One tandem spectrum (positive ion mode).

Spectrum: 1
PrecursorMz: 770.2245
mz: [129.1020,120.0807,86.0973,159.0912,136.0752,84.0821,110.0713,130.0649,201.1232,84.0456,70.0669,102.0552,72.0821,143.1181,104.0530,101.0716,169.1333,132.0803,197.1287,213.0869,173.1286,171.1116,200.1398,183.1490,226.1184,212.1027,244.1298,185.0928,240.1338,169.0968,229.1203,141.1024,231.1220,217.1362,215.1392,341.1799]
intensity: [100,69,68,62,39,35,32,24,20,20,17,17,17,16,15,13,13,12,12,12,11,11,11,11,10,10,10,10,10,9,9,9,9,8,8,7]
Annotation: By mass alone: 173.1286 C8H17N2O2+, 169.1333 C9H17N2O+, 159.0912 C10H11N2+, 143.1181 C7H15N2O+, 141.1024 C7H13N2O+, 132.0803 C9H10N+, 130.0649 C9H8N+, 129.1020 C6H13N2O+, 120.0807 C8H10N+, 110.0713 C5H8N3+, 102.0552 C4H8NO2+. Often a marker: 159.0912 (tryptophan immonium), 130.0649 (indole methylene), 120.0807 (phenylalanine immonium); isomers are possible. No confident formula. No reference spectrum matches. Retention time: 5.0 min.

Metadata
Organism or sample type: Rattus sp.
MS platform: maXis
Preparation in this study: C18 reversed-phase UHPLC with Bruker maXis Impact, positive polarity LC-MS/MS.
Sample metadata: extract: dilution 1X; material: pelvic floor muscle
Study: Rat Pelvic Floor Muscles Test Dataset Upload 2
Accession: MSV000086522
